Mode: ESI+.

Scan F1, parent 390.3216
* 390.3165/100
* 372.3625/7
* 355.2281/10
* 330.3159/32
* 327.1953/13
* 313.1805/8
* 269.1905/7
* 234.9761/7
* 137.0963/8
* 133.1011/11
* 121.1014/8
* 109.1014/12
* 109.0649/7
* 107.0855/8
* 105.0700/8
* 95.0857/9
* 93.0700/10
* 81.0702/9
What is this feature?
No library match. No confident formula. By mass alone: 137.0963 C9H13O+, 133.1011 C10H13+, 121.1014 C9H13+, 109.1014 C8H13+, 109.0649 C7H9O+, 107.0855 C8H11+, 105.0700 C8H9+, 95.0857 C7H11+, 93.0700 C7H9+, 81.0702 C6H9+. Elutes at 611 s.

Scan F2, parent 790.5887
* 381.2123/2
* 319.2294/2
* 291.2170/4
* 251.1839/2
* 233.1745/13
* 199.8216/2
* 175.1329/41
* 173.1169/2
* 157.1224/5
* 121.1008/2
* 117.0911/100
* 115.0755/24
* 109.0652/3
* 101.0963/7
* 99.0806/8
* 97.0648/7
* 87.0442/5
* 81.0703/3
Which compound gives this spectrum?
Likely CC(O)COC(C)COC(C)COC(C)COC(C)COC(C)COC(C)COC(C)COC(C)COC(C)COC(C)COC(C)COC(C)CO (C39H80O14, [M+NH4]+). Class: Organooxygen compounds. Elutes at 613 s.
Peak formulas, by exact mass: 87.0442 C4H7O2+; 97.0648 C6H9O+; 99.0806 C6H11O+; 101.0963 C6H13O+; 115.0755 C6H11O2+; 117.0911 C6H13O2+; 157.1224 C9H17O2+; 175.1329 C9H19O3+; 233.1745 C12H25O4+; 291.2170 C15H31O5+
Ranked candidates for C39H80O14 [M+NH4]+: CC(O)COC(C)COC(C)COC(C)COC(C)COC(C)COC(C)COC(C)COC(C)COC(C)COC(C)COC(C)COC(C)CO 0.75; none of these 0.25

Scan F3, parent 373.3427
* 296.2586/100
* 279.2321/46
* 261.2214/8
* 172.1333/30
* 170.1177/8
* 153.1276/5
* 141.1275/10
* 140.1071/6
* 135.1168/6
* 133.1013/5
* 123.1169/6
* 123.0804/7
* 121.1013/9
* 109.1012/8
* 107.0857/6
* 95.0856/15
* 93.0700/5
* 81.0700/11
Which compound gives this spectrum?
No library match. Ranked ion formulas (unconfirmed): C21H45N2O3+ (86% of fragment height). By mass alone: 172.1333 C9H18NO2+, 170.1177 C9H16NO2+, 141.1275 C9H17O+, 140.1071 C8H14NO+, 135.1168 C10H15+, 133.1013 C10H13+, 123.1169 C9H15+, 123.0804 C8H11O+, 121.1013 C9H13+, 109.1012 C8H13+, 107.0857 C8H11+, 95.0856 C7H11+, 81.0700 C6H9+. Elutes at 616 s.

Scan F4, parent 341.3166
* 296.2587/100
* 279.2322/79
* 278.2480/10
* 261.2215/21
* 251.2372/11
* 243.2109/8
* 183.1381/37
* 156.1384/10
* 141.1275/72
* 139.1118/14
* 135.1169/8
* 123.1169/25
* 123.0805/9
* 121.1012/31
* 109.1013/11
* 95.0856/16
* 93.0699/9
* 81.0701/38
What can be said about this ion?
Tentative composition C20H41N2O2+. Another ion of the same compound would help confirm this. Elutes at 619 s.
Peak formulas, by exact mass: 81.0701 C6H9+; 93.0699 C7H9+; 95.0856 C7H11+; 109.1013 C8H13+; 121.1012 C9H13+; 123.0805 C8H11O+; 123.1169 C9H15+; 135.1169 C10H15+; 139.1118 C9H15O+; 141.1275 C9H17O+; 156.1384 C9H18NO+ (C11H23NO lost); 183.1381 C11H19O2+ (C9H22N2 lost); 251.2372 C17H31O+ (C3H10N2O lost); 278.2480 C18H32NO+ (C2H9NO lost); 296.2587 C18H34NO2+ (C2H7N lost)

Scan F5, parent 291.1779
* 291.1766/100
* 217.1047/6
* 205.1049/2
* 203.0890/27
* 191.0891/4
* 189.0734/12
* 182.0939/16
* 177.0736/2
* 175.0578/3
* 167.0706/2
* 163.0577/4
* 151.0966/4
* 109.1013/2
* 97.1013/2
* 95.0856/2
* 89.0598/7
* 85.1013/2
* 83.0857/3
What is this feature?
Tentative composition C18H27OS+. Elutes at 621 s.
Peak formulas, by exact mass: 83.0857 C6H11+; 85.1013 C6H13+; 95.0856 C7H11+ (C11H16OS lost); 97.1013 C7H13+ (C11H14OS lost); 109.1013 C8H13+ (C10H14OS lost); 163.0577 C10H11S+ (C8H16O lost); 175.0578 C11H11S+ (C7H16O lost); 177.0736 C11H13S+ (C7H14O lost); 189.0734 C12H13S+ (C6H14O lost); 191.0891 C12H15S+ (C6H12O lost); 203.0890 C13H15S+ (C5H12O lost); 205.1049 C13H17S+ (C5H10O lost); 217.1047 C14H17S+ (C4H10O lost); 291.1766 precursor

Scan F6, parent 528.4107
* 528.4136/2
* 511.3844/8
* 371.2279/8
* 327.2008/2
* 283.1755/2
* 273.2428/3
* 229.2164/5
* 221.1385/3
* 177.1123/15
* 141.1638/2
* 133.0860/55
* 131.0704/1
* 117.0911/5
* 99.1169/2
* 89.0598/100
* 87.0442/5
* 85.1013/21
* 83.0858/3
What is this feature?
[M+NH4]+ of C26H54O9; a weak lead is CCCCCCCCCCOCCOCCOCCOCCOCCOCCOCCOCCO or something close to it. Class: Organooxygen compounds. Elutes at 624 s.
Peak formulas, by exact mass: 85.1013 C6H13+; 87.0442 C4H7O2+; 89.0598 C4H9O2+; 117.0911 C6H13O2+; 133.0860 C6H13O3+; 177.1123 C8H17O4+; 229.2164 C14H29O2+; 371.2279 C16H35O9+ (C10H23N lost); 511.3844 C26H55O9+ (NH3 lost); 528.4136 precursor
Ranked candidates for C26H54O9 [M+NH4]+: CCCCCCCCCCOCCOCCOCCOCCOCCOCCOCCOCCO 0.70; none of these 0.30

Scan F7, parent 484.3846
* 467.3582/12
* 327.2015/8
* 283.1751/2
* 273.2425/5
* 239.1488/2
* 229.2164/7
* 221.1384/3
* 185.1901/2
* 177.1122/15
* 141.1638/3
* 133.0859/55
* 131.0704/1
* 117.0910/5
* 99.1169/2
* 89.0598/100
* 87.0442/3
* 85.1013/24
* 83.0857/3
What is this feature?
[M+NH4]+ of C24H50O8; a weak lead is CCCCCCCCCCOCCOCCOCCOCCOCCOCCOCCO or something close to it. Class: Organooxygen compounds. Elutes at 625 s.
Peak formulas, by exact mass: 85.1013 C6H13+; 89.0598 C4H9O2+; 117.0910 C6H13O2+; 133.0859 C6H13O3+; 177.1122 C8H17O4+; 229.2164 C14H29O2+; 327.2015 C14H31O8+ (C10H23N lost); 467.3582 C24H51O8+ (NH3 lost)
Ranked candidates for C24H50O8 [M+NH4]+: CCCCCCCCCCOCCOCCOCCOCCOCCOCCOCCO 0.66; none of these 0.34

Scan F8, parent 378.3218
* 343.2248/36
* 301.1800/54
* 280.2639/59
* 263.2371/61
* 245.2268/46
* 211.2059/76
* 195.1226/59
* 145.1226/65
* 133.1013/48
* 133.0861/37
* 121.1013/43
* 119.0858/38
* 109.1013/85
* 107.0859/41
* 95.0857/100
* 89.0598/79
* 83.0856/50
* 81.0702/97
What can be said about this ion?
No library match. Ranked ion formulas (unconfirmed): C20H44NO5+ (85% of fragment height). Assuming C20H44NO5+: peaks explained: 280.2639 C18H34NO+, 263.2371 C18H31O+, 245.2268 C18H29+, 195.1226 C8H19O5+, 145.1226 C8H17O2+, 133.1013 C10H13+, 121.1013 C9H13+, 119.0858 C9H11+, 109.1013 C8H13+, 107.0859 C8H11+, 95.0857 C7H11+, 83.0856 C6H11+, 81.0702 C6H9+. Elutes at 626 s.

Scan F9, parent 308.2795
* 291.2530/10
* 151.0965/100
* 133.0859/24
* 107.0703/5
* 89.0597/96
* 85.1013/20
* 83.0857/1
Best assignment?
[M+NH4]+ of C16H34O4; a weak lead is 2-[2-(2-decoxyethoxy)ethoxy]ethanol, CCCCCCCCCCOCCOCCOCCO or something close to it. Class: Organooxygen compounds. Elutes at 626 s.
Peak formulas, by exact mass: 85.1013 C6H13+; 107.0703 C4H11O3+; 151.0965 C6H15O4+ (C10H23N lost); 291.2530 C16H35O4+ (NH3 lost)
Ranked candidates for C16H34O4 [M+NH4]+: 2-[2-(2-decoxyethoxy)ethoxy]ethanol, CCCCCCCCCCOCCOCCOCCO 0.56; 2-[2-[2-(8-methylnonoxy)ethoxy]ethoxy]ethanol, CC(C)CCCCCCCOCCOCCOCCO 0.11; none of these 0.33

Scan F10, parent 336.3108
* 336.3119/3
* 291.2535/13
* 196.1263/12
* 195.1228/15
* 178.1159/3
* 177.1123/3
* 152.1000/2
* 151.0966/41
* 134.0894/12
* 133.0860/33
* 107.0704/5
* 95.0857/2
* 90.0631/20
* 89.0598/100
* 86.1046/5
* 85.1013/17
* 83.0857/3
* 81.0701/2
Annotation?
Likely Triethylene Glycol Monododecyl Ether, CCCCCCCCCCCCOCCOCCOCCO or a close isomer (C18H38O4, [M+NH4]+). Elutes at 626 s.
Peak formulas, by exact mass: 85.1013 C6H13+; 107.0704 C4H11O3+; 151.0966 C6H15O4+ (C12H27N lost); 291.2535 C16H35O4+ (C2H7N lost); 336.3119 precursor
Ranked candidates for C18H38O4 [M+NH4]+: Triethylene Glycol Monododecyl Ether, CCCCCCCCCCCCOCCOCCOCCO 0.31; none of these 0.69

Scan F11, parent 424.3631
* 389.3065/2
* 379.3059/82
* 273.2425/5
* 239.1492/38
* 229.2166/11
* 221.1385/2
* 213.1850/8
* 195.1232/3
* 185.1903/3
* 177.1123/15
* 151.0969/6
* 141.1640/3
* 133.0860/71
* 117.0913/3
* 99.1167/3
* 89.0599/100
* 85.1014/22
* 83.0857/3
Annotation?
[M+NH4]+ of C22H46O6; a weak lead is Laureth-5, CCCCCCCCCCCCOCCOCCOCCOCCOCCO or something close to it. Class: Organooxygen compounds. Elutes at 627 s.
Peak formulas, by exact mass: 85.1014 C6H13+; 151.0969 C6H15O4+; 213.1850 C13H25O2+; 229.2166 C14H29O2+ (C8H21NO4 lost); 239.1492 C10H23O6+ (C12H27N lost); 379.3059 C20H43O6+ (C2H7N lost)
Ranked candidates for C22H46O6 [M+NH4]+: Laureth-5, CCCCCCCCCCCCOCCOCCOCCOCCOCCO 0.69; CCCCCCCC(C)CCCOCCOCCOCCOCCOCCO 0.03; CCCCCCCCC(C)CCOCCOCCOCCOCCOCCO 0.03; none of these 0.25

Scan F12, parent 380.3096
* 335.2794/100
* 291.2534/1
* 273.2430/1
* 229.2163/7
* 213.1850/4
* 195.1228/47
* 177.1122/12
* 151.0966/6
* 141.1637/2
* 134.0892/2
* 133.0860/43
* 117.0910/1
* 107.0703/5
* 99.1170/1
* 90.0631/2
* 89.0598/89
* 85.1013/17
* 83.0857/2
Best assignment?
C20H43O6+; most likely C20H42O6 as [M+H]+. No structure assigned. Class: Organooxygen compounds. What was isolated is the M+1 isotope of that ion. Elutes at 627 s.

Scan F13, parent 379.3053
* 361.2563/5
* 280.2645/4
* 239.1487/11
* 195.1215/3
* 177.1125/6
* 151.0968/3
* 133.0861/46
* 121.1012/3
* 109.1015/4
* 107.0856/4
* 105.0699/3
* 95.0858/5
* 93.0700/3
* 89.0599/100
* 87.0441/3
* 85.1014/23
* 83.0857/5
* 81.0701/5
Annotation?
[M+H]+ of C20H42O6; a weak lead is 2-[2-[2-[2-(2-decoxyethoxy)ethoxy]ethoxy]ethoxy]ethanol, CCCCCCCCCCOCCOCCOCCOCCOCCO or something close to it. Class: Organooxygen compounds. Elutes at 628 s.
Peak formulas, by exact mass: 81.0701 C6H9+; 83.0857 C6H11+; 85.1014 C6H13+; 89.0599 C4H9O2+; 95.0858 C7H11+; 133.0861 C6H13O3+; 177.1125 C8H17O4+; 239.1487 C10H23O6+ (C10H20 lost)
Ranked candidates for C20H42O6 [M+H]+: 2-[2-[2-[2-(2-decoxyethoxy)ethoxy]ethoxy]ethoxy]ethanol, CCCCCCCCCCOCCOCCOCCOCCOCCO 0.62; CCCCCCC(C)CCOCCOCCOCCOCCOCCO 0.06; none of these 0.32

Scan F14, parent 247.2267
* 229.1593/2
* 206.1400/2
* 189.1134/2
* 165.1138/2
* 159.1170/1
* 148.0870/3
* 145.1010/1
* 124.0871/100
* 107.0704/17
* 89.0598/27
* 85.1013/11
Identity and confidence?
Tentative composition C14H31O3+. A better scan would help confirm this. Elutes at 628 s.

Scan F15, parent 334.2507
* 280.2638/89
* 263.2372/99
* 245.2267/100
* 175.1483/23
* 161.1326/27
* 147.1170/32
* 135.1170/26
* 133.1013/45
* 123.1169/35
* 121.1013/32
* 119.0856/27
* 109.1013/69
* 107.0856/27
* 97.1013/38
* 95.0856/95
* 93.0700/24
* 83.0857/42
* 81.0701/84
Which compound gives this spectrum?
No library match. Ranked ion formulas (unconfirmed): C17H37NO3P+ (93% of fragment height). By mass alone: 161.1326 C12H17+, 147.1170 C11H15+, 135.1170 C10H15+, 133.1013 C10H13+, 123.1169 C9H15+, 121.1013 C9H13+, 119.0856 C9H11+, 109.1013 C8H13+, 107.0856 C8H11+, 97.1013 C7H13+, 95.0856 C7H11+, 93.0700 C7H9+, 83.0857 C6H11+, 81.0701 C6H9+. Elutes at 629 s.

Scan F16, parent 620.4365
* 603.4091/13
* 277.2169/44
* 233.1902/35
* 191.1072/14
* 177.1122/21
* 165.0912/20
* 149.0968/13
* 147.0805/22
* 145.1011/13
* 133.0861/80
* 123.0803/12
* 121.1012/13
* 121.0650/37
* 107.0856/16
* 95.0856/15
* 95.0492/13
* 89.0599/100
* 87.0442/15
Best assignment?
[M+NH4]+ of C32H58O10; a weak lead is CCCCCCCCc1ccc(OCCOCCOCCOCCOCCOCCOCCOCCOCCO)cc1 or something close to it. Elutes at 629 s.
Peak formulas, by exact mass: 87.0442 C4H7O2+; 89.0599 C4H9O2+; 95.0492 C6H7O+; 95.0856 C7H11+; 107.0856 C8H11+; 121.0650 C8H9O+; 121.1012 C9H13+; 123.0803 C8H11O+; 133.0861 C6H13O3+; 145.1011 C11H13+; 147.0805 C10H11O+; 149.0968 C10H13O+; 165.0912 C10H13O2+; 177.1122 C8H17O4+; 191.1072 C12H15O2+; 233.1902 C16H25O+; 277.2169 C18H29O2+; 603.4091 C32H59O10+ (NH3 lost)
Ranked candidates for C32H58O10 [M+NH4]+: CCCCCCCCc1ccc(OCCOCCOCCOCCOCCOCCOCCOCCOCCO)cc1 0.18; Igepal CA, CC(C)(C)CC(C)(C)c1ccc(OCCOCCOCCOCCOCCOCCOCCOCCOCCO)cc1 0.17; none of these 0.65

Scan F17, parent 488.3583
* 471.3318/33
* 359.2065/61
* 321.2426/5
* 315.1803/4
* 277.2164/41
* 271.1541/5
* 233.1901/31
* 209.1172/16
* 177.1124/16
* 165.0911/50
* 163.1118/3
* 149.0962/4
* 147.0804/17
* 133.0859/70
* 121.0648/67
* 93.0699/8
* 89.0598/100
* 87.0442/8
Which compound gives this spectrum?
Likely CC(C)(C)CC(C)(C)c1ccc(OCCOCCOCCOCCOCCOCCO)cc1 (C26H46O7, [M+NH4]+). Class: Benzene and substituted derivatives. Elutes at 629 s.
Peak formulas, by exact mass: 87.0442 C4H7O2+; 93.0699 C7H9+; 121.0648 C8H9O+; 147.0804 C10H11O+; 149.0962 C10H13O+; 165.0911 C10H13O2+; 209.1172 C12H17O3+; 233.1901 C16H25O+ (*CCOc1ccc(C(C)(C)CC(C)(C)C)cc1); 271.1541 C14H23O5+; 315.1803 C16H27O6+ (C10H23NO lost); 359.2065 C18H31O7+ (*c1ccc(OCCOCCOCCOCCOCCOCCO)cc1); 471.3318 C26H47O7+ (NH3 lost)
Ranked candidates for C26H46O7 [M+NH4]+: CC(C)(C)CC(C)(C)c1ccc(OCCOCCOCCOCCOCCOCCO)cc1 0.78; none of these 0.22

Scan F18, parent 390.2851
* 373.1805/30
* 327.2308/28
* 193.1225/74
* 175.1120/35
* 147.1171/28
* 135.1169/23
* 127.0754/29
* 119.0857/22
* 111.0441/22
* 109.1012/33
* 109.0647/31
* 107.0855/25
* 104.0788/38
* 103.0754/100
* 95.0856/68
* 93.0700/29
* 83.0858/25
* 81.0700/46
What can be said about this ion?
Tentative composition C20H40NO6+. Elutes at 630 s.
Peak formulas, by exact mass: 81.0700 C6H9+; 83.0858 C6H11+; 93.0700 C7H9+; 95.0856 C7H11+; 103.0754 C5H11O2+; 107.0855 C8H11+; 109.0647 C7H9O+; 109.1012 C8H13+; 111.0441 C6H7O2+; 119.0857 C9H11+; 127.0754 C7H11O2+; 135.1169 C10H15+; 147.1171 C11H15+; 175.1120 C12H15O+; 193.1225 C12H17O2+ (C8H23NO4 lost)

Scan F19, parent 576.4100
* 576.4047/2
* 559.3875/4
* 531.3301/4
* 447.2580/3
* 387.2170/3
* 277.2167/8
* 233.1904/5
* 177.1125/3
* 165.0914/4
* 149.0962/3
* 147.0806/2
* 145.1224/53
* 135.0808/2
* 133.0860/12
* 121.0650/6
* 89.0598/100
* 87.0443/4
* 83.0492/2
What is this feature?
[M+NH4]+ of C30H54O9; a weak lead is CCCCCCCCc1ccc(OCCOCCOCCOCCOCCOCCOCCOCCO)cc1 or something close to it. Elutes at 630 s.
Peak formulas, by exact mass: 89.0598 C4H9O2+; 121.0650 C8H9O+; 133.0860 C6H13O3+; 145.1224 C8H17O2+; 165.0914 C10H13O2+; 233.1904 C16H25O+; 277.2167 C18H29O2+; 576.4047 precursor
Ranked candidates for C30H54O9 [M+NH4]+: CCCCCCCCc1ccc(OCCOCCOCCOCCOCCOCCOCCOCCO)cc1 0.09; Anapoe-X-114, CC(C)(C)CC(C)(C)c1ccc(OCCOCCOCCOCCOCCOCCOCCOCCO)cc1 0.09; none of these 0.82

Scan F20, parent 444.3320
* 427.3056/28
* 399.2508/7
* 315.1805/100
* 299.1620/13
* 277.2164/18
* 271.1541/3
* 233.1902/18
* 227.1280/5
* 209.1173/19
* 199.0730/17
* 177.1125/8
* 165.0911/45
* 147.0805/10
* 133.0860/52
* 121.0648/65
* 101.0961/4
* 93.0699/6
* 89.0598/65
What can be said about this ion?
Likely CC(C)(C)CC(C)(C)c1ccc(OCCOCCOCCOCCOCCO)cc1 (C24H42O6, [M+NH4]+). Class: Benzene and substituted derivatives. Elutes at 630 s.
Peak formulas, by exact mass: 93.0699 C7H9+; 121.0648 C8H9O+; 147.0805 C10H11O+; 165.0911 C10H13O2+; 209.1173 C12H17O3+; 227.1280 C12H19O4+; 233.1902 C16H25O+ (*CCOc1ccc(C(C)(C)CC(C)(C)C)cc1); 315.1805 C16H27O6+ (*c1ccc(OCCOCCOCCOCCOCCO)cc1); 427.3056 C24H43O6+ (NH3 lost)
Ranked candidates for C24H42O6 [M+NH4]+: CC(C)(C)CC(C)(C)c1ccc(OCCOCCOCCOCCOCCO)cc1 0.76; none of these 0.24

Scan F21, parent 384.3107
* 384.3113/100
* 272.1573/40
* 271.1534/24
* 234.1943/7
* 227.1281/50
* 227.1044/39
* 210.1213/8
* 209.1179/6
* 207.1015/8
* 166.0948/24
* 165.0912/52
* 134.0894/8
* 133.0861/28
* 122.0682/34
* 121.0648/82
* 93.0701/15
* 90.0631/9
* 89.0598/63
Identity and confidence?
C22H42NO4+; most likely C22H38O4 as [M+NH4]+. No structure assigned. Elutes at 631 s.
Peak formulas, by exact mass: 93.0701 C7H9+; 121.0648 C8H9O+; 165.0912 C10H13O2+; 207.1015 C12H15O3+ (C10H27NO lost); 209.1179 C12H17O3+ (C10H25NO lost); 227.1281 C12H19O4+ (C10H23N lost); 384.3113 precursor

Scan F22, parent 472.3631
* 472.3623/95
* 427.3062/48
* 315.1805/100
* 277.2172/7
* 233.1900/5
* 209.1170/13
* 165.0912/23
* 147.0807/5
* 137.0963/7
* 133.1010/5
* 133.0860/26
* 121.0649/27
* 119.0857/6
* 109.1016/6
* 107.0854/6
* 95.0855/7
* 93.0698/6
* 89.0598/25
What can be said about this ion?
C26H50NO6+; most likely C26H46O6 as [M+NH4]+. No structure assigned. Elutes at 631 s.
Peak formulas, by exact mass: 93.0698 C7H9+; 95.0855 C7H11+; 107.0854 C8H11+; 109.1016 C8H13+; 119.0857 C9H11+; 121.0649 C8H9O+; 133.1010 C10H13+; 137.0963 C9H13O+; 147.0807 C10H11O+; 165.0912 C10H13O2+; 209.1170 C12H17O3+; 233.1900 C16H25O+; 315.1805 C16H27O6+ (C10H23N lost); 427.3062 C24H43O6+ (C2H7N lost); 472.3623 precursor

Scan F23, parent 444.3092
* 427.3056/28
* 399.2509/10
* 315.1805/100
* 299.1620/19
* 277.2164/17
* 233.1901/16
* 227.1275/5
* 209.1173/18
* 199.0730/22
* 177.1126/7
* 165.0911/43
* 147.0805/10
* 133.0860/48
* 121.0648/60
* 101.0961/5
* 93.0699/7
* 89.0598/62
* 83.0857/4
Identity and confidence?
Tentative composition C20H47NO7P+. A better scan would help confirm this. Elutes at 632 s.
Peak formulas, by exact mass: 83.0857 C6H11+; 89.0598 C4H9O2+; 93.0699 C7H9+; 101.0961 C6H13O+; 121.0648 C8H9O+; 133.0860 C6H13O3+; 147.0805 C10H11O+; 165.0911 C10H13O2+; 177.1126 C8H17O4+; 199.0730 C6H16O5P+; 209.1173 C12H17O3+; 227.1275 C12H19O4+; 233.1901 C16H25O+; 277.2164 C18H29O2+ (C2H18NO5P lost); 299.1620 C12H28O6P+ (C8H19NO lost); 399.2509 C18H40O7P+ (C2H7N lost)

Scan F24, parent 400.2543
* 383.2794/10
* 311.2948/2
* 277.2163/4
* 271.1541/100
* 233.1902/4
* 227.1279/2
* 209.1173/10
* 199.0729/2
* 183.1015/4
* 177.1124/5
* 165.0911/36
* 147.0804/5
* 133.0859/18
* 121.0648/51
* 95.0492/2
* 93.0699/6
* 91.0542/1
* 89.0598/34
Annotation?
Tentative composition C18H40O7P+. What was isolated is the M+1 isotope of that ion. Elutes at 632 s.

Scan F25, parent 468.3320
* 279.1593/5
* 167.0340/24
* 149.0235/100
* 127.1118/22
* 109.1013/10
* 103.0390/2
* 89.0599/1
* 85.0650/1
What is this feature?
Tentative composition C26H46NO6+. Elutes at 632 s.
Peak formulas, by exact mass: 109.1013 C8H13+; 127.1118 C8H15O+; 149.0235 C8H5O3+; 167.0340 C8H7O4+; 279.1593 C16H23O4+ (C10H23NO2 lost)

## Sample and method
Source given for the study: environmental samples
MS platform: Q Exactive
Study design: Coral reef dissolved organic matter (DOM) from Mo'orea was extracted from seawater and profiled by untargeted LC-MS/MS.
Method: Q Exactive LC-MS/MS, PPL extract
Setting: coral reef, Mo'orea
Material: seawater DOM (PPL extract)
Study: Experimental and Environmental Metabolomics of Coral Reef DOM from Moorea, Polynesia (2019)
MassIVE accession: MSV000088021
